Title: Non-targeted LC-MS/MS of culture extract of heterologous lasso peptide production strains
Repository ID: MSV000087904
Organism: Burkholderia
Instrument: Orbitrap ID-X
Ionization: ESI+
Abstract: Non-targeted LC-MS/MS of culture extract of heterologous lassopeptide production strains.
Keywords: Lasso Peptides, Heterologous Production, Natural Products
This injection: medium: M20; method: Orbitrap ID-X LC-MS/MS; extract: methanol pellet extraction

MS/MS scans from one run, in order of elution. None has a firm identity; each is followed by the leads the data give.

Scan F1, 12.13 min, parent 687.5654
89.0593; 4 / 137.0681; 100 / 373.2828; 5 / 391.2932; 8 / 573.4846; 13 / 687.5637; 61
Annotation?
Likely formula C40H76N2O5 ([M+Na]+, ion C40H76N2NaO5+). Class: Carboxylic acids and derivatives. Confidence 0.99.
Structure candidates for C40H76N2O5 [M+Na]+, most likely first: 0.30 CCCCCCCCCC=CCCCCCCCC(=O)OC(CCCCCCCC)CCCCCCC(=O)NC(CCCN)C(=O)O; 0.24 CCCCCCCCCCCCCC(CC(=O)NC(CCCN)C(=O)O)OC(=O)CCCCCCCCCC1CC1CCCCCC; 0.03 CCCC=CCCCCCCCC(=O)OC(CCCCCCCCCCCCC)CCCCCCCC(=O)NC(CCCN)C(=O)O; 0.43 other
Assigned peaks: 137.0681 = C5H10N2NaO+; 373.2828 = C21H38N2NaO2+; 391.2932 = C21H40N2NaO3+; 573.4846 = C35H66NaO4+; 687.5637 = C40H76N2NaO5+ (precursor)

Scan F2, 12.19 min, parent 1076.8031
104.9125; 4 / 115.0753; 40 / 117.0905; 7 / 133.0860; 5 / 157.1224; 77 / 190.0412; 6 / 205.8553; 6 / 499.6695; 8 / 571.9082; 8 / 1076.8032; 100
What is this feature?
Low-mass fragments fit 157.1224 C9H17O2+, 133.0860 C6H13O3+, 115.0753 C6H11O2+. Formula: undetermined. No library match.

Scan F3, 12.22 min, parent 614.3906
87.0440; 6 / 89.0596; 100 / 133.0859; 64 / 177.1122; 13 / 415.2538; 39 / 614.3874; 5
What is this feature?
Candidate ion formulas, none certain: C32H56NO10+ (100% of fragment height). If right, neutral C32H52O10, [M+NH4]+. Assuming C32H56NO10+: fragment formulas: 415.2538 C18H39O10+, 177.1122 C8H17O4+, 133.0859 C6H13O3+, 89.0596 C4H9O2+, 87.0440 C4H7O2+. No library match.
